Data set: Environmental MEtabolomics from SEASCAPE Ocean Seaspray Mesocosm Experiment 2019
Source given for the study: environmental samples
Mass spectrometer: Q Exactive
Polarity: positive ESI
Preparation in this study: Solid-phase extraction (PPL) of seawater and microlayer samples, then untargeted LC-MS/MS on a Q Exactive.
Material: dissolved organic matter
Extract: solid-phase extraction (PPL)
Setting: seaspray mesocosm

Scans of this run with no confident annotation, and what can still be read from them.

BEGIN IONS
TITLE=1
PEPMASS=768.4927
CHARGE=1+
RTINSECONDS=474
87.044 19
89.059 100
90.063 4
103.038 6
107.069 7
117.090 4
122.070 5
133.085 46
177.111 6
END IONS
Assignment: C34H74NO17+; most likely C34H70O17 as [M+NH4]+. No structure assigned.
Annotated peaks: 87.044 = C4H7O2+; 89.059 = C4H9O2+; 103.038 = C4H7O3+; 107.069 = C4H11O3+; 133.085 = C6H13O3+; 177.111 = C8H17O4+
Candidates for C34H70O17 [M+NH4]+, with the chance of each: CCOCCOCCOCCOCCOCCOCCOCCOCCOCCOCCOCCOCCOCCOCCOCCOCCO (in silico) 14%; something else 86%

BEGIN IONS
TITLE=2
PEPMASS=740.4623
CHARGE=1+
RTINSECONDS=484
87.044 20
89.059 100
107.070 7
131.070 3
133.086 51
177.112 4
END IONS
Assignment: Likely HO-PEG16-OH, OCCOCCOCCOCCOCCOCCOCCOCCOCCOCCOCCOCCOCCOCCOCCOCCO (C32H66O17, [M+NH4]+).
Annotated peaks: 87.044 = C4H7O2+; 89.059 = C4H9O2+ (*CCOCCO); 107.070 = C4H11O3+ (*OCCOCCO); 133.086 = C6H13O3+ (*CCOCCOCCO); 177.112 = C8H17O4+ (*CCOCCOCCOCCO)
Candidates for C32H66O17 [M+NH4]+, with the chance of each: HO-PEG16-OH, OCCOCCOCCOCCOCCOCCOCCOCCOCCOCCOCCOCCOCCOCCOCCOCCO 84%; something else 16%

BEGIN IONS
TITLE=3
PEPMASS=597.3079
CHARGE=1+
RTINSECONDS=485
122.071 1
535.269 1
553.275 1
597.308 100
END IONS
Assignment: The ion is C25H50NaO14+. This ion alone may not settle the call.
